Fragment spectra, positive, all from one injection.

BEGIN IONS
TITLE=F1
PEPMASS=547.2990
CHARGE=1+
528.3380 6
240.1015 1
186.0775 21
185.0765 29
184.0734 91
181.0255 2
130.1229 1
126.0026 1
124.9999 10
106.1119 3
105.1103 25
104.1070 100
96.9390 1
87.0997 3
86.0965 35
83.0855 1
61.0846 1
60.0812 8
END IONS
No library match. Tentative formulas, best first: C27H44N2NaO8+ 0.29. By mass alone: 104.1070 C5H14NO+, 86.0965 C5H12N+, 60.0812 C3H10N+. Possible markers: 104.1070 (choline). RT 6.1 min.

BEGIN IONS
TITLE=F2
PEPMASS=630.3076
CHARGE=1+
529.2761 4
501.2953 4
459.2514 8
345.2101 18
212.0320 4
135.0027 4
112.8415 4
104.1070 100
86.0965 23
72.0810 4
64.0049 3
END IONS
Ion formula probably C26H52N3O10S2+. Another ion of the same compound would help confirm this. (p = 0.77). RT 6.2 min.
Peaks:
- 86.0965 = C5H12N+
- 104.1070 = C5H14NO+
- 212.0320 = C8H10N3S2+
- 345.2101 = C18H33O4S+
- 459.2514 = C22H39N2O6S+ loss of C4H13NO4S

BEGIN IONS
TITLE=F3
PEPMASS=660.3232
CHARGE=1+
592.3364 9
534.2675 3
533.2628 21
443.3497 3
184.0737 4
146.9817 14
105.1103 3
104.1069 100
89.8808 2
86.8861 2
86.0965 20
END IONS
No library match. Formula: undetermined. By mass alone: 104.1069 C5H14NO+, 86.0965 C5H12N+. Possible markers: 104.1069 (choline). RT 6.2 min.

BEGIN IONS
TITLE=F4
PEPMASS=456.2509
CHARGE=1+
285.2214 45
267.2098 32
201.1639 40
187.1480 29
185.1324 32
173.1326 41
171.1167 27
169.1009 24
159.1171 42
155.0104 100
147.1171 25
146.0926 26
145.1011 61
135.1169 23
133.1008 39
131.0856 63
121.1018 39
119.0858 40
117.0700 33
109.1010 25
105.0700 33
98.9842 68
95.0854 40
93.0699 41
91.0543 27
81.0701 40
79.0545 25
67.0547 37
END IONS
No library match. Tentative formulas, best first: C23H39NO6P+ 0.45. By mass alone: 173.1326 C13H17+, 171.1167 C13H15+, 169.1009 C13H13+, 159.1171 C12H15+, 147.1171 C11H15+, 146.0926 C5H12N3O2+, 145.1011 C11H13+, 135.1169 C10H15+, 133.1008 C10H13+, 131.0856 C10H11+, 121.1018 C9H13+, 119.0858 C9H11+, 117.0700 C9H9+, 109.1010 C8H13+, 105.0700 C8H9+, 95.0854 C7H11+, 93.0699 C7H9+, 91.0543 C7H7+, 81.0701 C6H9+, 79.0545 C6H7+, 67.0547 C5H7+. Possible markers: 91.0543 (benzyl or tropylium). RT 6.4 min.

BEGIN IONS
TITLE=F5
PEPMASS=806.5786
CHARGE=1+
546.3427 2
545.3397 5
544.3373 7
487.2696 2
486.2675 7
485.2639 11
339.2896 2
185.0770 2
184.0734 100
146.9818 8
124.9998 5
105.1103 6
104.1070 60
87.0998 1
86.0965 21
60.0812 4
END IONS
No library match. Formula: undetermined. By mass alone: 104.1070 C5H14NO+, 86.0965 C5H12N+. Possible markers: 104.1070 (choline). RT 6.4 min.

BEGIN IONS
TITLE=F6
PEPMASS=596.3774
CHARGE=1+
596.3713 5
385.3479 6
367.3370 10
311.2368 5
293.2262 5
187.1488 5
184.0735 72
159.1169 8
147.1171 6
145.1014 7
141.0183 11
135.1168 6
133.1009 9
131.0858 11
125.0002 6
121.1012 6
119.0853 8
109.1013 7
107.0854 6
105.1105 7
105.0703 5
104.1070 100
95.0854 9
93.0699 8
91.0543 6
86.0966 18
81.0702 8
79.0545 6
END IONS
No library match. Tentative formulas, best first: C32H54NO9+ 0.38. By mass alone: 159.1169 C12H15+, 147.1171 C11H15+, 145.1014 C11H13+, 135.1168 C10H15+, 133.1009 C10H13+, 131.0858 C10H11+, 121.1012 C9H13+, 119.0853 C9H11+, 109.1013 C8H13+, 107.0854 C8H11+, 105.0703 C8H9+, 104.1070 C5H14NO+, 95.0854 C7H11+, 93.0699 C7H9+, 91.0543 C7H7+, 86.0966 C5H12N+, 81.0702 C6H9+, 79.0545 C6H7+. Possible markers: 104.1070 (choline). RT 6.5 min.

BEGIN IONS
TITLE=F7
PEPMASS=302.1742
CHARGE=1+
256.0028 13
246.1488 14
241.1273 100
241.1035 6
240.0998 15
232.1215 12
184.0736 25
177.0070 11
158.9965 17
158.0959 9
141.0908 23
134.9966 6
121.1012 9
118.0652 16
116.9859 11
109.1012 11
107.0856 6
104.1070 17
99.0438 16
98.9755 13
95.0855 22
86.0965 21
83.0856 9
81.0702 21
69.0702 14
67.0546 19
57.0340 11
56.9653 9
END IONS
Ion formula probably C18H24NO3+. This spectrum alone may not be enough to confirm it. RT 6.6 min.

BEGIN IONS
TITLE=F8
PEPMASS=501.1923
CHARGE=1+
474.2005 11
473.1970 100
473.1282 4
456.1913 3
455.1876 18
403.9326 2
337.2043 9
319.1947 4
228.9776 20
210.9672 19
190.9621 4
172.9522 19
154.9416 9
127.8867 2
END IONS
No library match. Formula: undetermined. Precursor loses CO to 473.1970, CH2O2 to 455.1876. RT 6.8 min.

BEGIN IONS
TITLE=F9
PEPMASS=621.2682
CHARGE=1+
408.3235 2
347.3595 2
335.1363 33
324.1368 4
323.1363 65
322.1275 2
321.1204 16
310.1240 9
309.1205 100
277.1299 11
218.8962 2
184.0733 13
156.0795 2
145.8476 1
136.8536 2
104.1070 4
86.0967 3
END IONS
Likely formula C34H38N4O6 ([M+Na]+, ion C34H38N4NaO6+). Likely class: Tetrapyrroles and derivatives. (p = 0.71). RT 6.9 min.
Peaks:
- 184.0733 = C10H11NNaO+

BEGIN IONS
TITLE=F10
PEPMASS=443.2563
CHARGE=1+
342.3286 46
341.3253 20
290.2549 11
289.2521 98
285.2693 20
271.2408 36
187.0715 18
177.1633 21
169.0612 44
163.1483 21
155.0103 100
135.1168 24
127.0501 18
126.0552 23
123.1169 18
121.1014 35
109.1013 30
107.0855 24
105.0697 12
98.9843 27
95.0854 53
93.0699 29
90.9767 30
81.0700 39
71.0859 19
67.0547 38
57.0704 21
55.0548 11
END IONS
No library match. Tentative formulas, best first: C23H40O6P+ 0.42. By mass alone: 163.1483 C12H19+, 135.1168 C10H15+, 127.0501 C5H7N2O2+, 126.0552 C6H8NO2+, 123.1169 C9H15+, 121.1014 C9H13+, 109.1013 C8H13+, 107.0855 C8H11+, 105.0697 C8H9+, 95.0854 C7H11+, 93.0699 C7H9+, 81.0700 C6H9+, 71.0859 C5H11+, 67.0547 C5H7+, 57.0704 C4H9+, 55.0548 C4H7+. RT 7.1 min.

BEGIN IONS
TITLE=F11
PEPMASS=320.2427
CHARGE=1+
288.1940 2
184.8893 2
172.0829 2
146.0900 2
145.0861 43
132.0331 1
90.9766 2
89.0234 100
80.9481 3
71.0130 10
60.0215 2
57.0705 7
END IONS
Tentatively dibutyl 2-butoxybutanedioate, CCCCOC(=O)CC(OCCCC)C(=O)OCCCC (C16H30O5, [M+NH4]+). (p = 0.54). RT 7.3 min.
Peaks:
- 57.0705 = C4H9+
- 71.0130 = C3H3O2+
- 89.0234 = C3H5O3+
- 145.0861 = C7H13O3+ loss of C9H21NO2
Structure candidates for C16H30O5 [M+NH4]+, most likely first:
- dibutyl 2-butoxybutanedioate, CCCCOC(=O)CC(OCCCC)C(=O)OCCCC, p=0.54
- bis(2-methylpropyl) 2-(2-methylpropoxy)butanedioate, CC(C)COC(=O)CC(OCC(C)C)C(=O)OCC(C)C, p=0.15
- bis(2-methylpropyl) 2-butoxybutanedioate, CCCCOC(CC(=O)OCC(C)C)C(=O)OCC(C)C, p=0.04
- none of these, p=0.27

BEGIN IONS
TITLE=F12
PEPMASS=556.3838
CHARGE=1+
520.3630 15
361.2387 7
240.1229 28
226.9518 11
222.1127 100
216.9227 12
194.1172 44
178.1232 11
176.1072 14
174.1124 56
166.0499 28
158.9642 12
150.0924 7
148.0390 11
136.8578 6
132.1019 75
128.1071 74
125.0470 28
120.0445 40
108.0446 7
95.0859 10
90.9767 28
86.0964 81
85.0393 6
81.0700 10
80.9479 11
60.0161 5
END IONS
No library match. Tentative formulas, best first: C30H54NO8+ 0.69. If C30H54NO8+: peaks explained: 520.3630 C30H50NO6+, 240.1229 C12H18NO4+, 222.1127 C12H16NO3+, 194.1172 C11H16NO2+, 178.1232 C11H16NO+, 176.1072 C11H14NO+, 174.1124 C8H16NO3+, 166.0499 C8H8NO3+, 148.0390 C8H6NO2+, 132.1019 C6H14NO2+, 128.1071 C7H14NO+, 120.0445 C7H6NO+, 108.0446 C6H6NO+, 95.0859 C7H11+, 86.0964 C5H12N+, 81.0700 C6H9+. Precursor loses 2 H2O to 520.3630. RT 7.3 min.

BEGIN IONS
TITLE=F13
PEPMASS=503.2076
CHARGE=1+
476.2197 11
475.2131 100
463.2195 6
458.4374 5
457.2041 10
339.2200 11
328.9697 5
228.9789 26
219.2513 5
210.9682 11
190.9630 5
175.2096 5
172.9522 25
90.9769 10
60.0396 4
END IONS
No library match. Tentative formulas, best first: C24H37Cl2N2O5+ 0.14. Precursor loses CO to 475.2131. RT 7.4 min.

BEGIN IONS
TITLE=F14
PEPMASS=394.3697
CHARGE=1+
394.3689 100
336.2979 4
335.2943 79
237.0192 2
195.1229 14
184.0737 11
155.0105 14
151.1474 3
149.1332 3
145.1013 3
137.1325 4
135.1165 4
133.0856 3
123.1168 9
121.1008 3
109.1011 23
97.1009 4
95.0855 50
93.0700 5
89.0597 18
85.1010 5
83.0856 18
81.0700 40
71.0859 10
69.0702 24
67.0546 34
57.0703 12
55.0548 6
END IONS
Likely formula C25H48NO2 ([M]+, ion C25H48NO2+). A better scan would help confirm this. (p = 0.81). RT 7.5 min.
Peaks:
- 55.0548 = C4H7+
- 57.0703 = C4H9+
- 67.0546 = C5H7+
- 69.0702 = C5H9+
- 71.0859 = C5H11+
- 81.0700 = C6H9+
- 83.0856 = C6H11+
- 85.1010 = C6H13+
- 93.0700 = C7H9+
- 95.0855 = C7H11+
- 97.1009 = C7H13+
- 109.1011 = C8H13+
- 123.1168 = C9H15+
- 135.1165 = C10H15+
- 137.1325 = C10H17+
- 335.2943 = C22H39O2+ loss of C3H9N
- 394.3689 = precursor

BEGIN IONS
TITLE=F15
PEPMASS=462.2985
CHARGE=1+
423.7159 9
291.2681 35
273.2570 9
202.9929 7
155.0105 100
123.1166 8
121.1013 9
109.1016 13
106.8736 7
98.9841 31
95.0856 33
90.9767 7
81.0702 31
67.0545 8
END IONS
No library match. Tentative formulas, best first: C23H45NO6P+ 0.71. The first would be C23H44NO6P as [M+H]+. If C23H45NO6P+: fragment formulas: 291.2681 C20H35O+, 273.2570 C20H33+, 155.0105 C3H8O5P+, 123.1166 C9H15+, 121.1013 C9H13+, 109.1016 C8H13+, 98.9841 H4O4P+, 95.0856 C7H11+, 81.0702 C6H9+, 67.0545 C5H7+. RT 7.7 min.
